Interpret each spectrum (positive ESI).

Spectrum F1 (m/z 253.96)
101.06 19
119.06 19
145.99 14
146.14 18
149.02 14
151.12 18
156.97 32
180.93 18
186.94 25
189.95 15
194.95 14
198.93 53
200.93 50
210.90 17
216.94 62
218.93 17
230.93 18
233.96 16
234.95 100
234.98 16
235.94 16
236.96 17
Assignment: Likely inorganic or metal-containing ion. Confidence 0.65. Retention 147 s.

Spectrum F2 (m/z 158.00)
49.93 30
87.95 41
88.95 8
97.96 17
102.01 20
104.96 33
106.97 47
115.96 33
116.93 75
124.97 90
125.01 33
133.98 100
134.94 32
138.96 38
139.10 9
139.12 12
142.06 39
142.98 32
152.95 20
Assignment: Likely inorganic or metal-containing ion. Confidence 0.65. Retention 158 s.

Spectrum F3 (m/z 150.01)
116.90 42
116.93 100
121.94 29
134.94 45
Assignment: Likely inorganic or metal-containing ion. Confidence 0.65. Retention 177 s.

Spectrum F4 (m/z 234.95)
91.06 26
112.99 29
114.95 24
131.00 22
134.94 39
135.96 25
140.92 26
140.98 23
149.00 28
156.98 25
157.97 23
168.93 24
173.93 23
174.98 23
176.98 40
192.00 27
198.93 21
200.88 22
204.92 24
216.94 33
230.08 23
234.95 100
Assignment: Likely inorganic or metal-containing ion. Confidence 0.65. Retention 193 s.

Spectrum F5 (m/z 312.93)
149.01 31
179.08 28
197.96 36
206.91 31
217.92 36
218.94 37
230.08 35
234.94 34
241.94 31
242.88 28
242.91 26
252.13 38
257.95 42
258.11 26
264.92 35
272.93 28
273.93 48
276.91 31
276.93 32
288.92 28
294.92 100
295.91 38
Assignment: Likely inorganic or metal-containing ion. Confidence 0.65. Retention 232 s.

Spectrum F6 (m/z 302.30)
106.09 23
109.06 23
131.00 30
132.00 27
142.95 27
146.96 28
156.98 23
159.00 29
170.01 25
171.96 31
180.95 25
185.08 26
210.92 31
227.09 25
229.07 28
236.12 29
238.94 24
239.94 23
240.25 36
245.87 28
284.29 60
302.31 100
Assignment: Best ion formula, uncertain: C18H40NO2+. This scan alone may not settle the call. Retention 256 s.

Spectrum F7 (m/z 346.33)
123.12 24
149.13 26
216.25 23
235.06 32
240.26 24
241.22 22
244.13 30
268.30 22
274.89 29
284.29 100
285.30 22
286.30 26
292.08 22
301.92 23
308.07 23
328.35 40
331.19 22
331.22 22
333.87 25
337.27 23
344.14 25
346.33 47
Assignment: Best ion formula, uncertain: C20H44NO3+. This scan alone may not settle the call. Retention 279 s.

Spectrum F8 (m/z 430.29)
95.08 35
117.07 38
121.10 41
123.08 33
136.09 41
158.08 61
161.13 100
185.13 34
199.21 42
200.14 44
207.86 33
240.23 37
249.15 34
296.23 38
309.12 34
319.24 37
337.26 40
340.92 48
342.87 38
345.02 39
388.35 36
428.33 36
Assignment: Best ion formula, uncertain: C26H40NO4+. This ion alone may not settle the call. Retention 283 s.

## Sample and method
Study organism: Bryozoan and Tunicates
Acquired on: maXis
Preparation in this study: Invertebrate extracts analysed by UPLC-MS/MS on a maXis instrument.
Study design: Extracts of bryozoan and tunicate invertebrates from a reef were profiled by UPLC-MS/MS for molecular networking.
Method: UPLC-MS/MS, maXis
Material: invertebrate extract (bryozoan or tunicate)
Study: Moorea Reef Invertebrate Interactions UPLC MS/MS
